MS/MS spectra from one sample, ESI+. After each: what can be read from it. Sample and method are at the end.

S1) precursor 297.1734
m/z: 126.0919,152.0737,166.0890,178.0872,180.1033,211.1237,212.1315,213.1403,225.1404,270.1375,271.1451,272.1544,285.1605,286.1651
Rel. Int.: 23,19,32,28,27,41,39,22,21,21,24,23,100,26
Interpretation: Unassigned. Eluted at 3.0 min.

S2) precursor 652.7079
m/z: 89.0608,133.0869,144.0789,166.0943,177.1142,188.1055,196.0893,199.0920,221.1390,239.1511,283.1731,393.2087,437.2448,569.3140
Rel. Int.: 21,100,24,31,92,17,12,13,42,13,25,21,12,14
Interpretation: By mass alone: 89.0608 C4H9O2+. Possible markers: 89.0608 (polyethylene glycol unit). Eluted at 3.5 min.

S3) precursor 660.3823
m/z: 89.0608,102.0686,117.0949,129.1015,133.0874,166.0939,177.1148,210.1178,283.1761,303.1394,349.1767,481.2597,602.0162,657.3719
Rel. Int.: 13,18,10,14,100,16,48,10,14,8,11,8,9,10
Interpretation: By mass alone: 133.0874 C6H13O3+, 89.0608 C4H9O2+. Possible markers: 133.0874 (polyethylene glycol unit). Eluted at 3.5 min.

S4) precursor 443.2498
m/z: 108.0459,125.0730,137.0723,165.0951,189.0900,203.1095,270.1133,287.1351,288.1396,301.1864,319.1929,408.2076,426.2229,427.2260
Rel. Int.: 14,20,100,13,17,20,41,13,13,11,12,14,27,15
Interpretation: Neutral losses: NH3 to 426.2229. By mass alone: 108.0459 C6H6NO+. Eluted at 4.6 min.

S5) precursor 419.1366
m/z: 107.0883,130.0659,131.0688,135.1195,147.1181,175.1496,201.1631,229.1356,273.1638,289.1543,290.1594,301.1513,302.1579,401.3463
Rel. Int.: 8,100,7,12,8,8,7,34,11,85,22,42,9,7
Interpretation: By mass alone: 147.1181 C11H15+, 130.0659 C9H8N+. Possible markers: 130.0659 (indole methylene). Eluted at 5.1 min.

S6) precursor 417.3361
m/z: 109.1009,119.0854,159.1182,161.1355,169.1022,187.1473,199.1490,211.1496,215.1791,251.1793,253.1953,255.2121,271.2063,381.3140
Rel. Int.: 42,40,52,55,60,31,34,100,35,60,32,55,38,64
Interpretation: Ion formula probably C27H45O3+. Eluted at 5.3 min.
Fragment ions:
109.1009: C8H13+
119.0854: C9H11+
159.1182: C12H15+
169.1022: C13H13+
199.1490: C15H19+
211.1496: C16H19+
255.2121: C19H27+
271.2063: C19H27O+

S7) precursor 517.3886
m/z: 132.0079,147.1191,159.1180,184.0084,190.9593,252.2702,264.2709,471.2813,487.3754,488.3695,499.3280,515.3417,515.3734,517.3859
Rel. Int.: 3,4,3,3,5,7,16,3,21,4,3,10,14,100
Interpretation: By mass alone: 159.1180 C12H15+. Eluted at 5.9 min.

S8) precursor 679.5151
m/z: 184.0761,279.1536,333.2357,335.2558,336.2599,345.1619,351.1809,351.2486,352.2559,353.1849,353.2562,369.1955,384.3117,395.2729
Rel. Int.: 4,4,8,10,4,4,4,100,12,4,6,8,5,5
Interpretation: Ion formula probably C38H72NaO8+. Eluted at 8.2 min.

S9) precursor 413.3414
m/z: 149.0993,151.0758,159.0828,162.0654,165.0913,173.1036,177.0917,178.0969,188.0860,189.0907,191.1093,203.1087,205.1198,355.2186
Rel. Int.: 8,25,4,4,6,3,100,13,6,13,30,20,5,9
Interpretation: Ion formula probably C28H45O2+. This scan alone may not settle the call. Eluted at 9.2 min.
Fragment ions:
151.0758: C9H11O2+
165.0913: C10H13O2+
177.0917: C11H13O2+
203.1087: C13H15O2+
Structure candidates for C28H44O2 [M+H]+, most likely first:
0.14 CC(C)=CCCC(C)CCCC(C)=CCCC1(C)CCc2cc(O)c(C)c(C)c2O1
0.08 CC(=CCCC1(C)CCc2c(C)c(O)cc(C)c2O1)CCC=C(C)CCCC(C)C
0.78 something else

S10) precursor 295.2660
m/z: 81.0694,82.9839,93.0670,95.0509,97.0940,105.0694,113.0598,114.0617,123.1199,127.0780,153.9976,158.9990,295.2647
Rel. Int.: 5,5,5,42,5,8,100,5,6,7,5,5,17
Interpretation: Likely formula C19H34O2 ([M+H]+, ion C19H35O2+). Eluted at 9.6 min.
Fragment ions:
81.0694: C6H9+
95.0509: C6H7O+
105.0694: C8H9+
113.0598: C6H9O2+
295.2647: C19H35O2+ precursor
Structure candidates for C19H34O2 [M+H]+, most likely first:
0.18 tridecyl (2E,4E)-hexa-2,4-dienoate, CC=CC=CC(=O)OCCCCCCCCCCCCC
0.82 something else

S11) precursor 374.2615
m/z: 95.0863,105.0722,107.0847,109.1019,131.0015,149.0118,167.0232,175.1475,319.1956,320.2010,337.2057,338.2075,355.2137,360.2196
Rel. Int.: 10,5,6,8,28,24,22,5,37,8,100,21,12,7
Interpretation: By mass alone: 109.1019 C8H13+, 95.0863 C7H11+. Eluted at 9.7 min.

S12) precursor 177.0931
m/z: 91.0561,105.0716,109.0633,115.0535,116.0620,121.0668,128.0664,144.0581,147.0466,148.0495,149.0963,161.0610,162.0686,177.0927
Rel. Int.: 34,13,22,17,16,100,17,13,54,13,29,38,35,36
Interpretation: Ion formula probably C11H13O2+. Possibly formed in the source. Some main peaks are unassigned, so the spectrum may be mixed. Eluted at 11.6 min.

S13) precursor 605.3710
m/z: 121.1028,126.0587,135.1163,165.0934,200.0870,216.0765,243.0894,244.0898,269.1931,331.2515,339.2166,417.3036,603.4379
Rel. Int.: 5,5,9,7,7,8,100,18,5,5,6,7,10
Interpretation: Ion formula probably C34H53O9+. Eluted at 12.4 min.
Fragment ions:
121.1028: C9H13+
243.0894: C11H15O6+
244.0898: C18H12O+•
269.1931: C19H25O+
331.2515: C18H35O5+
339.2166: C19H31O5+
417.3036: C26H41O4+

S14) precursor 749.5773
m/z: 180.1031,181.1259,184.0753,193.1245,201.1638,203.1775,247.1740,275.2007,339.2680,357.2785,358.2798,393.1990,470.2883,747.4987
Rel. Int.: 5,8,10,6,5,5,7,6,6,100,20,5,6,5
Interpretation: Ion formula probably C48H77O6+. Eluted at 13.4 min.
Fragment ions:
184.0753: C9H12O4+•
193.1245: C12H17O2+
201.1638: C15H21+
275.2007: C18H27O2+
339.2680: C24H35O+
357.2785: C24H37O2+

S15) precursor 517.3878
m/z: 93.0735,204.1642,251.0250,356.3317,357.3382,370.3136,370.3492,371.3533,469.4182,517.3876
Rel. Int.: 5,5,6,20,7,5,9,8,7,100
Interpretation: Candidate ion formulas, none certain: C27H53N2O7+ 0.11. Eluted at 13.6 min.

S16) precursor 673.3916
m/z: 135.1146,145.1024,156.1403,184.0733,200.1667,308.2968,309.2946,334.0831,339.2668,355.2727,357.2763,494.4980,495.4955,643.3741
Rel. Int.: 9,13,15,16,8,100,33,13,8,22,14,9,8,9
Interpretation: By mass alone: 156.1403 C9H18NO+, 145.1024 C11H13+. Eluted at 14.3 min.

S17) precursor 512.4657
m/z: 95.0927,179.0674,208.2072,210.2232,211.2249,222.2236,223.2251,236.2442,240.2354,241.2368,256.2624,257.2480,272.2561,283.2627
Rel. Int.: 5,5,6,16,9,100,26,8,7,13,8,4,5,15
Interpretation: Ion formula probably C31H62NO4+. This scan alone may not settle the call. Eluted at 14.7 min.
Fragment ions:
208.2072: C14H26N+
210.2232: C14H28N+
222.2236: C15H28N+
240.2354: C15H30NO+
257.2480: C16H33O2+

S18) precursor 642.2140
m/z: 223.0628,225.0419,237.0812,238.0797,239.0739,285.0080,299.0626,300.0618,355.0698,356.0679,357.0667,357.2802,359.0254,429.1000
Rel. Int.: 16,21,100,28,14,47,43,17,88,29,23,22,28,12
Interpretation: Likely siloxane background ion. Eluted at 15.0 min.

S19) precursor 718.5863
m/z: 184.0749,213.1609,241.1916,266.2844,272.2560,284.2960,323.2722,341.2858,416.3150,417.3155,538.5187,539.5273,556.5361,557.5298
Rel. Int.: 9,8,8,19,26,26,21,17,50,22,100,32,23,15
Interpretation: Likely formula C40H79NO9 ([M+H]+, ion C40H80NO9+). Eluted at 15.3 min.
Fragment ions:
266.2844: C18H36N+
284.2960: C18H38NO+
341.2858: C24H37O+
538.5187: C34H68NO3+
556.5361: C34H70NO4+
557.5298: C38H69O2+

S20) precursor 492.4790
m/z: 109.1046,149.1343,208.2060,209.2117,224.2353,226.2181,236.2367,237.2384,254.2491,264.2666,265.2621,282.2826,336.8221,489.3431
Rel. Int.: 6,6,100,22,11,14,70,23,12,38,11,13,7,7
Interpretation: Ion formula C32H62NO2+; adduct and structure open. This scan alone may not settle the call. Eluted at 15.9 min.

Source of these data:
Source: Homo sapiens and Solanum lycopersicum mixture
Acquired on: maXis
Run details: serum percent: 0; material: mixture of human serum (NIST SRM 1950), human fecal extracts and tomato seedling extract; extract: 70/30 methanol/water, SPE Oasis HLB
Project: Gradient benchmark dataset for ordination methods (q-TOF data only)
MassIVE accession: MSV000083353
